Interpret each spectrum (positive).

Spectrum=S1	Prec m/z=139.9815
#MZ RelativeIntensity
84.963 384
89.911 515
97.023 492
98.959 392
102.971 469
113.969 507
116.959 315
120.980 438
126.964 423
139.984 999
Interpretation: Reads as inorganic or metal-containing ion. RT 2.5 min.

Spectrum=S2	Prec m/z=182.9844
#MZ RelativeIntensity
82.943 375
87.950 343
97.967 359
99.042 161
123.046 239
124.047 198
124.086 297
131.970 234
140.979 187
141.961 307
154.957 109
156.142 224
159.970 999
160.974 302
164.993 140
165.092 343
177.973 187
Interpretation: Reads as inorganic or metal-containing ion. RT 2.6 min.

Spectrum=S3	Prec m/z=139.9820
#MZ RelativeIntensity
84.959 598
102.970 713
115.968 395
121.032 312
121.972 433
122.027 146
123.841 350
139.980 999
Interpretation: Reads as inorganic or metal-containing ion. RT 3.2 min.

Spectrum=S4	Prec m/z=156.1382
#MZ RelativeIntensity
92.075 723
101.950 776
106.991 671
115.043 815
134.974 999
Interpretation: Ion formula probably C9H18NO+. Some main peaks are unassigned, so the spectrum may be mixed. RT 3.2 min.

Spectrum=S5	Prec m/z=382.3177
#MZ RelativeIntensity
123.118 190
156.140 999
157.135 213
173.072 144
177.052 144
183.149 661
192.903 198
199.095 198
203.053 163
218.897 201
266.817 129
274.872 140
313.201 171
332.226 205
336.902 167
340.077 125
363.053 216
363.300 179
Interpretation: Ion formula probably C20H40N5O2+. This ion alone may not settle the call. Some main peaks are unassigned, so the spectrum may be mixed. RT 3.4 min.

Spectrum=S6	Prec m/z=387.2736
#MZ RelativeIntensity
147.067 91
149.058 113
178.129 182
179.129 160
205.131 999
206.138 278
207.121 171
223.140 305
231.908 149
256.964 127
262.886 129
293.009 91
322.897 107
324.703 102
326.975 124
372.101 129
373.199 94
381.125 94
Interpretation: Composition C20H36N4NaO2+; not identified further. This scan alone may not settle the call. RT 3.4 min.

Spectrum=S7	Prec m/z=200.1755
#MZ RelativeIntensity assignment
123.081 140
139.078 62
140.982 78
146.833 100
156.136 268
156.158 109
157.143 123
176.965 85
182.957 71
183.102 125
183.149 999 C10H19N2O+
184.149 170
Interpretation: Ion formula probably C10H22N3O+. This spectrum alone may not be enough to confirm it. RT 3.4 min.
Ranked candidates for C10H18N2O [M+NH4]+: 11% N-(1-cyano-2-methylpropyl)-2,2-dimethylpropanamide, CC(C)C(C#N)NC(=O)C(C)(C)C; 7% N-(2-cyanobutan-2-yl)-2,2-dimethylpropanamide, CCC(C)(C#N)NC(=O)C(C)(C)C; 5% N-(1-cyanobutyl)-2,2-dimethylpropanamide, CCCC(C#N)NC(=O)C(C)(C)C; 4% N-(1-cyano-2-methylpropyl)-3-methylbutanamide, CC(C)CC(=O)NC(C#N)C(C)C; 73% other

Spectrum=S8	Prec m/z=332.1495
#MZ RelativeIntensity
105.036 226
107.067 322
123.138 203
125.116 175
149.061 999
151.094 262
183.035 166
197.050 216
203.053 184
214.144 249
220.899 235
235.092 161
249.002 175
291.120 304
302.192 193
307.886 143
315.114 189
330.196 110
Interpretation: Ion formula probably C18H22NO5+. Some main peaks are unassigned, so the spectrum may be mixed. RT 4.0 min.

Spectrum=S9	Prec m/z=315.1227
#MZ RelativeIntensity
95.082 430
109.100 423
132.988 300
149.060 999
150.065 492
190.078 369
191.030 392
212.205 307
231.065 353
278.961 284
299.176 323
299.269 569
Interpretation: Ion formula probably C18H19O5+. Some main peaks are unassigned, so the spectrum may be mixed. RT 4.1 min.

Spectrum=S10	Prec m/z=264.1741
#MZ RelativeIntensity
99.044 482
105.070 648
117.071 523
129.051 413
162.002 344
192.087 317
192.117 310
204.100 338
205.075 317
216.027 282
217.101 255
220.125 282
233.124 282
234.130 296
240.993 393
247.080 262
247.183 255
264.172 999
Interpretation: Not annotated. RT 4.1 min.

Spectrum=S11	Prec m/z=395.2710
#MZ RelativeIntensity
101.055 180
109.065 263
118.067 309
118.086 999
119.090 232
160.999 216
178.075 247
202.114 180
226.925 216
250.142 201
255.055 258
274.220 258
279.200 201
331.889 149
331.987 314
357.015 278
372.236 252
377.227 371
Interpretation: Unassigned. RT 4.2 min.

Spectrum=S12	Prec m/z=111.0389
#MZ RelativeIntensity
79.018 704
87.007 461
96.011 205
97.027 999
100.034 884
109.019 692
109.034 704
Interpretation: Unknown. RT 4.3 min.

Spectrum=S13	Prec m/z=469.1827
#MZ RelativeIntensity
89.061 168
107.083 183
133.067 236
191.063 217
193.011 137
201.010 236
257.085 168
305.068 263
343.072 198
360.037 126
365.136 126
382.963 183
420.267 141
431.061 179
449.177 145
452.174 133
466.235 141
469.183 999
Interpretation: Ion formula probably C24H30NaO8+. This ion alone may not settle the call. Some main peaks are unassigned, so the spectrum may be mixed. RT 4.7 min.

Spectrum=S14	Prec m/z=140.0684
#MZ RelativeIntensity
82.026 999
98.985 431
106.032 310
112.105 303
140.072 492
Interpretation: Ion C5H11NNaO2+, likely [M+Na]+ of C5H11NO2; structure open. RT 5.0 min.

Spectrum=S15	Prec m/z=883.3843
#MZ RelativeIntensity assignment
176.119 148 C7H15FN3O+
231.095 192
246.009 204
328.955 163
449.231 166
453.189 999
454.187 512
454.264 170
593.201 145
620.318 126
627.035 132
667.101 138
699.052 151
758.042 163
760.140 166
818.984 201
837.020 126
856.020 145
Interpretation: Ion formula probably C48H49F2N10O5+. This scan alone may not settle the call. RT 5.1 min.

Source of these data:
Organism: Homo sapiens
Acquired on: maXis
Clinical group: healthy
Method: C18 reverse phase, ESI positive, maXis
Extract: ethanol-water (1:1)
Material: skin swab
Project: Metabolites of psoriasis vs healthy skin Pilot study
